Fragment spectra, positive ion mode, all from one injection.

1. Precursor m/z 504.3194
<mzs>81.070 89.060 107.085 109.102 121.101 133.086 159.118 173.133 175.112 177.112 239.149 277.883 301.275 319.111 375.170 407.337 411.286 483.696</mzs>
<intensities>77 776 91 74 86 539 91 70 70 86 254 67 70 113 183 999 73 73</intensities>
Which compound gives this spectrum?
[M+NH4]+ of C22H46O9S; probably C12-alkyl-5-ethoxy-sulfate, CCCCCCCCCCCCOCCOCCOCCOCCOCCOS(=O)(=O)O or a near isomer. Confidence 0.71. RT = 312 s.
Ranked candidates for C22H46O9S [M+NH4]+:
  71% C12-alkyl-5-ethoxy-sulfate, CCCCCCCCCCCCOCCOCCOCCOCCOCCOS(=O)(=O)O
  29% not listed
Peak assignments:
  407.337 C22H47O6+ (loss of H3NO3S)
  375.170 C14H31O9S+
  301.275 C18H37O3+
  239.149 C10H23O6+
  177.112 C8H17O4+
  175.112 C12H15O+
  173.133 C13H17+
  159.118 C12H15+
  133.086 C6H13O3+
  121.101 C9H13+
  109.102 C8H13+
  107.085 C8H11+
  89.060 C4H9O2+
  81.070 C6H9+

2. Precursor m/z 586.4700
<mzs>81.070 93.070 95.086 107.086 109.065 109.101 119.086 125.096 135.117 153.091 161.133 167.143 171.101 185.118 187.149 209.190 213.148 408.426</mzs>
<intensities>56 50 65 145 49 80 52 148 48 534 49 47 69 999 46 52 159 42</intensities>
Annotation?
Ranked ion formulas (unconfirmed): C33H64NO7+ 0.55. Under C33H64NO7+: main product ions: 213.148 C12H21O3+, 209.190 C14H25O+, 187.149 C14H19+, 185.118 C10H17O3+, 171.101 C9H15O3+, 167.143 C11H19O+, 161.133 C12H17+, 153.091 C9H13O2+, 135.117 C10H15+, 125.096 C8H13O+, 119.086 C9H11+, 109.101 C8H13+, 109.065 C7H9O+, 107.086 C8H11+, 95.086 C7H11+, 93.070 C7H9+, 81.070 C6H9+. RT = 350 s

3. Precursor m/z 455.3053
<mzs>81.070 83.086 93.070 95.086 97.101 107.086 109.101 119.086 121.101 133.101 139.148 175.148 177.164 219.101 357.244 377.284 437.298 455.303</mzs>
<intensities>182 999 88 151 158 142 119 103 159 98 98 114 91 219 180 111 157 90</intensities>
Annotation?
By mass alone: 139.148 C10H19+, 133.101 C10H13+, 121.101 C9H13+, 119.086 C9H11+, 109.101 C8H13+, 107.086 C8H11+, 97.101 C7H13+, 95.086 C7H11+, 93.070 C7H9+, 83.086 C6H11+, 81.070 C6H9+. Ranked ion formulas (unconfirmed): C23H43N4O3S+ 0.40. RT = 329 s

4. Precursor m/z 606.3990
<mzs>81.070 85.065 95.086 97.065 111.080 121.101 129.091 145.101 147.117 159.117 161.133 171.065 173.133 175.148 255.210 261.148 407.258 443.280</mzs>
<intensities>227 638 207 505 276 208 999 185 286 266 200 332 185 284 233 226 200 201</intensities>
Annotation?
By mass alone: 173.133 C13H17+, 161.133 C12H17+, 159.117 C12H15+, 147.117 C11H15+, 145.101 C11H13+, 129.091 C7H13O2+, 121.101 C9H13+, 97.065 C6H9O+, 95.086 C7H11+, 85.065 C5H9O+, 81.070 C6H9+. Ranked ion formulas (unconfirmed): C34H56NO8+ 0.22. RT = 335 s

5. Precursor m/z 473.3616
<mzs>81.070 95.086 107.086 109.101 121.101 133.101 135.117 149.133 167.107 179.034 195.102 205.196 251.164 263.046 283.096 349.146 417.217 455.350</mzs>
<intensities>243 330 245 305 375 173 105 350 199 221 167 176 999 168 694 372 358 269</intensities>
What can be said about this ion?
Tentative composition C30H49O4+. This scan alone may not settle the call. Confidence 0.62. RT = 346 s.
Peak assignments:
  251.164 C15H23O3+
  205.196 C15H25+
  195.102 C11H15O3+
  179.034 C9H7O4+
  167.107 C10H15O2+
  149.133 C11H17+
  135.117 C10H15+
  133.101 C10H13+
  121.101 C9H13+
  109.101 C8H13+
  107.086 C8H11+
  95.086 C7H11+
  81.070 C6H9+

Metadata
Organism or sample type: Cucumis melo
MS platform: Q Exactive
Sample metadata: material: root; treatment: Pseudomonas 3610
Project: bacterized plants
